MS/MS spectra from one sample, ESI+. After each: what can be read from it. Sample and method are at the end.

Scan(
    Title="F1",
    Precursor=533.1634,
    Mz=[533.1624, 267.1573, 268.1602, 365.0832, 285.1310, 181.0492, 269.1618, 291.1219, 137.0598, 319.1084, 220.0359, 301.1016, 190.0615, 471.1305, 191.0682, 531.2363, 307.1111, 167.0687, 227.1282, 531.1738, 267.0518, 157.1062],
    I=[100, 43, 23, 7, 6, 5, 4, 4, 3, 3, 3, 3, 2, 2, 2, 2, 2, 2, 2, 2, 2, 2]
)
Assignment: Likely formula C24H30O12 ([M+Na]+, ion C24H30NaO12+). RT = 241 s.
Annotated peaks: 137.0598 C8H9O2+; 167.0687 C7H12NaO3+; 191.0682 C9H12NaO3+; 285.1310 C12H22NaO6+; 365.0832 C15H18NaO9+; 533.1624 C24H30NaO12+ (precursor)

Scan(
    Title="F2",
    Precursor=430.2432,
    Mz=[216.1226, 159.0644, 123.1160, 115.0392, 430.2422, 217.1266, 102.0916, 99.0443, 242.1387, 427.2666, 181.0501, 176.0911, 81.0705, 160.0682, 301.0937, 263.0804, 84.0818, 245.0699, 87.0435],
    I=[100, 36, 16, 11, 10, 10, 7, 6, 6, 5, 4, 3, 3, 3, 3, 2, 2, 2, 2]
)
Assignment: Likely COC(=O)CCC(=O)OCCN1C(C)(C)CC(OC(=O)CCC(=O)OC)CC1(C)C (C21H35NO8, [M+H]+). RT = 241 s.
Annotated peaks: 99.0443 C5H7O2+; 102.0916 C5H12NO+; 115.0392 C5H7O3+; 123.1160 C9H15+; 159.0644 C7H11O4+; 181.0501 C9H9O4+; 216.1226 C10H18NO4+; 242.1387 C12H20NO4+; 430.2422 C21H36NO8+ (precursor)
Chance of each structure for C21H35NO8 [M+H]+: COC(=O)CCC(=O)OCCN1C(C)(C)CC(OC(=O)CCC(=O)OC)CC1(C)C (0.77); none of these (0.23)

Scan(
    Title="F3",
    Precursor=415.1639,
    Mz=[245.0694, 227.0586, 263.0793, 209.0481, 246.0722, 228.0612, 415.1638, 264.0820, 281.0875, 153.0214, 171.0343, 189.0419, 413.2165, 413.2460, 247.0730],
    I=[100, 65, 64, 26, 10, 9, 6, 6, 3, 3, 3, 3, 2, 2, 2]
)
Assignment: Reads as metal adduct ion. This scan alone may not settle the call. RT = 249 s

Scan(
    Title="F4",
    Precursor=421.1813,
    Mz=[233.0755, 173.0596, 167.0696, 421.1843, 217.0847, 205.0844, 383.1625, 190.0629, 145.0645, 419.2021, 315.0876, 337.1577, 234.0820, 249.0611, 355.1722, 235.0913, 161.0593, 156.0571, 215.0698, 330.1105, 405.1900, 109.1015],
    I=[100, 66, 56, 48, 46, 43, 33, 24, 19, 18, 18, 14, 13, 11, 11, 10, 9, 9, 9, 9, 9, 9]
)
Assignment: By mass alone: 109.1015 C8H13+. No formula scored well. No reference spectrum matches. RT = 249 s

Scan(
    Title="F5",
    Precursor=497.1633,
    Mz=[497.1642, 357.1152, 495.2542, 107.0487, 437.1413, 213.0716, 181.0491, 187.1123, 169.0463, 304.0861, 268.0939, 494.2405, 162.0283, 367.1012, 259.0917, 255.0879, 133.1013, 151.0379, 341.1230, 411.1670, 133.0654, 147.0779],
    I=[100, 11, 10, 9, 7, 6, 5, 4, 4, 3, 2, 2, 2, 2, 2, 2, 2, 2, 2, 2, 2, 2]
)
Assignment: Tentative composition C21H30NaO12+. RT = 250 s.
Annotated peaks: 107.0487 C7H7O+; 133.0654 C9H9O+; 133.1013 C10H13+; 147.0779 C8H12NaO+; 169.0463 C6H10NaO4+; 187.1123 C13H15O+; 213.0716 C17H9+; 255.0879 C12H15O6+; 357.1152 C14H22NaO9+; 437.1413 C19H26NaO10+ (loss of C2H4O2); 497.1642 C21H30NaO12+ (precursor)

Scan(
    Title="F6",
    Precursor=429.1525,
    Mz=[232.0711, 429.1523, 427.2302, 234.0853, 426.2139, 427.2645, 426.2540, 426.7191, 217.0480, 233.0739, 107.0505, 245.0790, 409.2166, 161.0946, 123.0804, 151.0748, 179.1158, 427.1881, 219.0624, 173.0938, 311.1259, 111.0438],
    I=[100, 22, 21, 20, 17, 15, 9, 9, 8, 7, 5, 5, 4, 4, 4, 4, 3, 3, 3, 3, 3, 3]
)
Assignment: Tentative composition C21H26NaO8+. This scan alone may not settle the call. RT = 253 s.
Annotated peaks: 107.0505 C7H7O+; 217.0480 C10H10NaO4+; 245.0790 C12H14NaO4+; 429.1523 C21H26NaO8+ (precursor)

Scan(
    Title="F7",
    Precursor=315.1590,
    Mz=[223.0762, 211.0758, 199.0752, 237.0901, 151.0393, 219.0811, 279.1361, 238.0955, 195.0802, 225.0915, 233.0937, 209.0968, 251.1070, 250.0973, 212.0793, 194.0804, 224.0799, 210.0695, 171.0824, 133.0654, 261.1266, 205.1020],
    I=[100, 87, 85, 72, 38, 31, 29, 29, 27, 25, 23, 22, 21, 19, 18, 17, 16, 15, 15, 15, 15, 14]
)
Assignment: Likely formula C19H22O4 ([M+H]+, ion C19H23O4+). RT = 262 s.
Annotated peaks: 133.0654 C9H9O+; 151.0393 C8H7O3+; 171.0824 C12H11O+; 195.0802 C14H11O+; 199.0752 C13H11O2+; 205.1020 C16H13+; 209.0968 C15H13O+; 211.0758 C14H11O2+; 219.0811 C16H11O+ (loss of C3H12O3); 225.0915 C15H13O2+ (loss of C4H10O2); 237.0901 C16H13O2+ (loss of C3H10O2); 251.1070 C17H15O2+ (loss of C2H8O2); 261.1266 C19H17O+ (loss of 3 H2O); 279.1361 C19H19O2+ (loss of 2 H2O)
Chance of each structure for C19H22O4 [M+H]+: Oc1ccc2cc1-c1cc(ccc1O)CCC(O)CC(O)CC2 (0.35); none of these (0.65)

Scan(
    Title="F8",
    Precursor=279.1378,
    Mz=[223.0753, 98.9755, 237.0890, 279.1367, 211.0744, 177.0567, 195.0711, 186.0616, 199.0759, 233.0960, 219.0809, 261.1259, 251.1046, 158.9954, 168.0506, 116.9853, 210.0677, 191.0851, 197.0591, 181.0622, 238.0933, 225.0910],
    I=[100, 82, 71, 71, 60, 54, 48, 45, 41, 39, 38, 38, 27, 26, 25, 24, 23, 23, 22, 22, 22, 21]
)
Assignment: Precursor loses C3H6 to 237.0890, C2H6O to 233.0960, C4H8 to 223.0753, C5H8 to 211.0744. Tentative formulas, best first: C11H23N2O4S+ (69% of fragment height). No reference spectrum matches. RT = 262 s

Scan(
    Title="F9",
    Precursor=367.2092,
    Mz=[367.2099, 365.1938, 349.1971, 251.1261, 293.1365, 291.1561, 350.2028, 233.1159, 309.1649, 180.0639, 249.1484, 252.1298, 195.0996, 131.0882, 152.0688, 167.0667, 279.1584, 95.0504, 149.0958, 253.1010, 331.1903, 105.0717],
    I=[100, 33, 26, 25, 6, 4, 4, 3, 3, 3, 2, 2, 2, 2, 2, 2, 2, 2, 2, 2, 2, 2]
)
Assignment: Tentative composition C18H32NaO6+. RT = 263 s.
Annotated peaks: 95.0504 C6H7O+; 105.0717 C8H9+; 149.0958 C10H13O+; 195.0996 C9H16NaO3+; 233.1159 C12H18NaO3+; 251.1261 C12H20NaO4+; 291.1561 C15H24NaO4+ (loss of C3H8O2); 293.1365 C14H22NaO5+ (loss of C4H10O); 349.1971 C18H30NaO5+ (loss of H2O); 367.2099 C18H32NaO6+ (precursor)

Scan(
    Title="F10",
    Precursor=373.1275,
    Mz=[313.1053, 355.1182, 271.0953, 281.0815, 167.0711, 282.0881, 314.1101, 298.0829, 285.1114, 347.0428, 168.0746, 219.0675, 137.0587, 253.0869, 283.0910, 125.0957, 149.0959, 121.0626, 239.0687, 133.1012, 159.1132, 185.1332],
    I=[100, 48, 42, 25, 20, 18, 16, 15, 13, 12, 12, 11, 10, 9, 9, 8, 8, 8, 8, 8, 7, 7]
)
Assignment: Tentative composition C20H21O7+. RT = 267 s.
Annotated peaks: 125.0957 C8H13O+; 133.1012 C10H13+; 137.0587 C8H9O2+; 149.0959 C10H13O+; 167.0711 C9H11O3+; 185.1332 C14H17+; 219.0675 C12H11O4+; 239.0687 C15H11O3+; 253.0869 C16H13O3+; 271.0953 C16H15O4+; 281.0815 C17H13O4+ (loss of C3H8O3); 285.1114 C17H17O4+ (loss of C3H4O3); 313.1053 C18H17O5+ (loss of C2H4O2); 355.1182 C20H19O6+ (loss of H2O)

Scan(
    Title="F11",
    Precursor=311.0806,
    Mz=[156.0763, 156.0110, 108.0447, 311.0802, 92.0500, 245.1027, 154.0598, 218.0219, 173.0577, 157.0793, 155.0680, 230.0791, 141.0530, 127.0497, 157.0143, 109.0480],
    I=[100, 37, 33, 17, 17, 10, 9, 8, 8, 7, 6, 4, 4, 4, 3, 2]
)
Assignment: Likely Sulfadimethoxine, COc1cc(NS(=O)(=O)c2ccc(N)cc2)nc(OC)n1 (C12H14N4O4S, [M+H]+). RT = 268 s.
Annotated peaks: 92.0500 C6H6N+; 108.0447 C6H6NO+; 156.0110 C6H6NO2S+; 156.0763 C6H10N3O2+; 173.0577 C6H9N2O4+; 245.1027 C12H13N4O2+ (loss of H2O2S); 311.0802 C12H15N4O4S+ (precursor)
Chance of each structure for C12H14N4O4S [M+H]+: Sulfadimethoxine, COc1cc(NS(=O)(=O)c2ccc(N)cc2)nc(OC)n1 (0.79); sulphamoprine, COc1cc(OC)nc(NS(=O)(=O)c2ccc(N)cc2)n1 (0.09); Sulfadoxine, COc1ncnc(NS(=O)(=O)c2ccc(N)cc2)c1OC (0.05); none of these (0.07)

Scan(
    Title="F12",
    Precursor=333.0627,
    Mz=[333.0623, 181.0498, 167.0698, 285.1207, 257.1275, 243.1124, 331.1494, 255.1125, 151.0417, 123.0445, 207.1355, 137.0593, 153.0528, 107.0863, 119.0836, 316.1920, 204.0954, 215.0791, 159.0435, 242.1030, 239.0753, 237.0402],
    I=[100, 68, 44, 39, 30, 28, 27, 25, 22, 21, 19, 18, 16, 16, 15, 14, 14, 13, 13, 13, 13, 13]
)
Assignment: Ion formula C12H14N4NaO4S+; adduct and structure open. Another ion of the same compound would help confirm this. RT = 270 s

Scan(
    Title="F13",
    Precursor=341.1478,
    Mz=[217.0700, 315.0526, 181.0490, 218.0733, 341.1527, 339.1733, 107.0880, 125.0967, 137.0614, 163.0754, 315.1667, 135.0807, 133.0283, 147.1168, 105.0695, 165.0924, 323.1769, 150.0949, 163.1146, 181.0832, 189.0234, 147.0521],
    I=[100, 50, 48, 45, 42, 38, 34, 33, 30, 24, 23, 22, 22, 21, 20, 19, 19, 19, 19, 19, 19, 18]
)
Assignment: Tentative composition C17H22N2NaO4+. This scan alone may not settle the call. RT = 270 s.
Annotated peaks: 105.0695 C8H9+; 125.0967 C8H13O+; 133.0283 C8H5O2+; 135.0807 C9H11O+; 137.0614 C8H9O2+; 147.0521 C6H8N2NaO+; 147.1168 C11H15+; 163.0754 C10H11O2+; 165.0924 C10H13O2+; 181.0832 C8H14NaO3+

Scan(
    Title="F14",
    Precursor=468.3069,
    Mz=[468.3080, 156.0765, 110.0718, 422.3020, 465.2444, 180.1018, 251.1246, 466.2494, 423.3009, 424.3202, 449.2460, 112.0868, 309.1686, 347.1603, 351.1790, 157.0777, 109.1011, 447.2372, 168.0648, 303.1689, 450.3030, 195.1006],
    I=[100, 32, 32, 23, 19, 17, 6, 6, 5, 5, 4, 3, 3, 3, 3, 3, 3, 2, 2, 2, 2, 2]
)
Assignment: Tentative composition C24H42N3O6+. This scan alone may not settle the call. RT = 278 s.
Annotated peaks: 109.1011 C8H13+; 110.0718 C5H8N3+; 112.0868 C5H10N3+; 156.0765 C6H10N3O2+; 168.0648 C8H10NO3+; 180.1018 C10H14NO2+; 251.1246 C9H19N2O6+; 309.1686 C17H25O5+; 351.1790 C19H27O6+; 422.3020 C23H40N3O4+ (loss of CH2O2); 424.3202 C23H42N3O4+ (loss of CO2); 468.3080 C24H42N3O6+ (precursor)

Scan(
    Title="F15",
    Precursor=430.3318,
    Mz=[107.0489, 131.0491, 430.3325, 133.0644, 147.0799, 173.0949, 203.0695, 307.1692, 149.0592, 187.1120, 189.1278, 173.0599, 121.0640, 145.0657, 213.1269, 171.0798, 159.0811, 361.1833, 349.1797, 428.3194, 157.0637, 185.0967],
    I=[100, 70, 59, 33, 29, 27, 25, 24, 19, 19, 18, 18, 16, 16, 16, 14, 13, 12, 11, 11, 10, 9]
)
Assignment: Ion formula C27H44NO3+; adduct and structure open. Likely class: Steroids and steroid derivatives. This scan alone may not settle the call. RT = 280 s.
Annotated peaks: 107.0489 C7H7O+; 121.0640 C8H9O+; 131.0491 C9H7O+; 133.0644 C9H9O+; 145.0657 C10H9O+; 147.0799 C10H11O+; 149.0592 C9H9O2+; 159.0811 C11H11O+; 171.0798 C12H11O+; 173.0599 C11H9O2+; 185.0967 C13H13O+; 187.1120 C13H15O+; 189.1278 C13H17O+; 203.0695 C12H11O3+; 213.1269 C15H17O+; 430.3325 C27H44NO3+ (precursor)

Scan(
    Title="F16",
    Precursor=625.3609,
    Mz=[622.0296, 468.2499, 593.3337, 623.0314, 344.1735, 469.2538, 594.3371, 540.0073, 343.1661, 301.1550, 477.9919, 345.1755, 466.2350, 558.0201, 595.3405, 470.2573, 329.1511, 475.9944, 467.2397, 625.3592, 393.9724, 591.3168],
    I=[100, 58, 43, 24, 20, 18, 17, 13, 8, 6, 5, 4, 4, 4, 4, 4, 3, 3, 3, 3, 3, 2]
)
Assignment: Likely formula C34H48N4O7 ([M+H]+, ion C34H49N4O7+). RT = 281 s

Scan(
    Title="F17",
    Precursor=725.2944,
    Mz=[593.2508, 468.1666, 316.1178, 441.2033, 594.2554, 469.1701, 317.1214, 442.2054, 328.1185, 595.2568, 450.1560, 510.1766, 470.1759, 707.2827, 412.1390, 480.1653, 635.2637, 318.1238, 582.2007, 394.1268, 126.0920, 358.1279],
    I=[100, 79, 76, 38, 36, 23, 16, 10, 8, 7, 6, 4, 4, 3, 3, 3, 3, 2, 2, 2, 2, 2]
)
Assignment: Tentative composition C37H45N2O13+. RT = 283 s.
Annotated peaks: 316.1178 C17H18NO5+; 328.1185 C18H18NO5+; 450.1560 C25H24NO7+; 468.1666 C25H26NO8+; 510.1766 C27H28NO9+; 593.2508 C32H37N2O9+

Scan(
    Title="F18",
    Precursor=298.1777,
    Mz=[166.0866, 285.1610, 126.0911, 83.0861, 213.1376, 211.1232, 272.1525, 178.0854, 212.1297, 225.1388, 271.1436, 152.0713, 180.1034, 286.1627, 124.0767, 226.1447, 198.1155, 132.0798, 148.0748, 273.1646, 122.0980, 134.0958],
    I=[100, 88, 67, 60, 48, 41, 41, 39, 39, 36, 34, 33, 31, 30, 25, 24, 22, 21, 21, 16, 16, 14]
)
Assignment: By mass alone: 122.0980 C8H12N+, 83.0861 C6H11+. No formula scored well. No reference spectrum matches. RT = 284 s

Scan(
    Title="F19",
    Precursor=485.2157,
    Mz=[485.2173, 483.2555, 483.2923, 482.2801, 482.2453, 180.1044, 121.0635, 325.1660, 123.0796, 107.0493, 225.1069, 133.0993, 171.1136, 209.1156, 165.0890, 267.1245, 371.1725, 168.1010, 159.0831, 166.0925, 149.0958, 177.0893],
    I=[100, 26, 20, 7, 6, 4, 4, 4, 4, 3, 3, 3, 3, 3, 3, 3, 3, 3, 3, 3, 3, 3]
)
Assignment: Tentative composition C25H34NaO8+. This scan alone may not settle the call. RT = 288 s

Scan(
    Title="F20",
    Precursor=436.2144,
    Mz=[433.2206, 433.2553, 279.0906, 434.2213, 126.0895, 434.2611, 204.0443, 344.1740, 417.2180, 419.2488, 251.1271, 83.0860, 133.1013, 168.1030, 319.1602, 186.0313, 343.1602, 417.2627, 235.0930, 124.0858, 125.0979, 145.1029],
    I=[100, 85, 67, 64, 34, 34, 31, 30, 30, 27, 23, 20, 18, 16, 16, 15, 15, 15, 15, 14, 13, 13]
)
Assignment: By mass alone: 125.0979 C8H13O+, 83.0860 C6H11+. No formula scored well. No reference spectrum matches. RT = 293 s

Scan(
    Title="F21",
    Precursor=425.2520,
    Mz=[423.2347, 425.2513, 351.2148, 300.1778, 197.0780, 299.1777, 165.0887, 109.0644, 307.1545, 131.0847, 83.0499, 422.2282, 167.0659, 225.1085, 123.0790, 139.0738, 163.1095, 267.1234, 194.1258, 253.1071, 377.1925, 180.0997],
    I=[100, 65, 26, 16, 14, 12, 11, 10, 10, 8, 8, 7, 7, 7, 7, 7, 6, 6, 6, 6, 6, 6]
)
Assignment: No formula scored well. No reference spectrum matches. RT = 294 s

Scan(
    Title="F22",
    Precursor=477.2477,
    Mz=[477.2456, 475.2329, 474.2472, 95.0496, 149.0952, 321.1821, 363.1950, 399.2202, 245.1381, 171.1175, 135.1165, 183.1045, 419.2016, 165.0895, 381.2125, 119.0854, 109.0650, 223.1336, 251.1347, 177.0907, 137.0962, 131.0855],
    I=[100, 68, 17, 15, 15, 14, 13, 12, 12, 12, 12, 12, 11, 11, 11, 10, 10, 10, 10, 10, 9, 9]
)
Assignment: Tentative composition C26H37O8+. This scan alone may not settle the call. RT = 295 s

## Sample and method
Species: Homo sapiens
Acquired on: maXis
Preparation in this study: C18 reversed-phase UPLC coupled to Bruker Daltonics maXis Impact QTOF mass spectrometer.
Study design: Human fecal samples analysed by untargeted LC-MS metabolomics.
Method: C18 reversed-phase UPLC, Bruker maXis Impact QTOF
Material: feces
Study: ONR - Human- QTOF
